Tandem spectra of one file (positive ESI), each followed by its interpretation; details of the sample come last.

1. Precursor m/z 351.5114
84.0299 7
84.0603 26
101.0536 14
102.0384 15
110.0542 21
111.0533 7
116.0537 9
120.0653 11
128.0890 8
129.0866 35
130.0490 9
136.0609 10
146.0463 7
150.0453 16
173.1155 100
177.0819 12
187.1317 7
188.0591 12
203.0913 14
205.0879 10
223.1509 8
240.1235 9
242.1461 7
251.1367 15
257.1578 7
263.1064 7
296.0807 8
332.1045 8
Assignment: By mass alone: 130.0490 C5H8NO3+, 120.0653 C4H10NO3+. Retention 2.0 min.

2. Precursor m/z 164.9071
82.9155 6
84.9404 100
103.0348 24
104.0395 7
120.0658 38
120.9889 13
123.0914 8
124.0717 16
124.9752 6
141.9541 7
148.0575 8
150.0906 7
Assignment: Losses from the precursor: HPO3 to 84.9404. Retention 5.1 min.

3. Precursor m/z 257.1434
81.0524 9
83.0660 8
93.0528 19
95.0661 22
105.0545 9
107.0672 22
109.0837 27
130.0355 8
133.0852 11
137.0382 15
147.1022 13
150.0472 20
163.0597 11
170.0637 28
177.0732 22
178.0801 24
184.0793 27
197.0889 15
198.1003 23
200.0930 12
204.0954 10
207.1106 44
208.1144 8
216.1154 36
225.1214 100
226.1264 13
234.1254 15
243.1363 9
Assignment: No annotation. Retention 5.8 min.

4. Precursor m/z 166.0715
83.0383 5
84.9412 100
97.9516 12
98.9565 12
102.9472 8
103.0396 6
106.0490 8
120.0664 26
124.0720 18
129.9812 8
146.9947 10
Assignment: Losses from the precursor: CH2O2 to 120.0664. By mass alone: 120.0664 C4H10NO3+, 106.0490 C3H8NO3+, 103.0396 C4H7O3+. Retention 5.5 min.

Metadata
Instrument: maXis
Medium: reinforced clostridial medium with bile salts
Time: 72 h anaerobic incubation
Extract: methanol
Method: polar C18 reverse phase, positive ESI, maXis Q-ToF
Run type: medium control
Strain: Gardnerella vaginalis JCP8151A
Project: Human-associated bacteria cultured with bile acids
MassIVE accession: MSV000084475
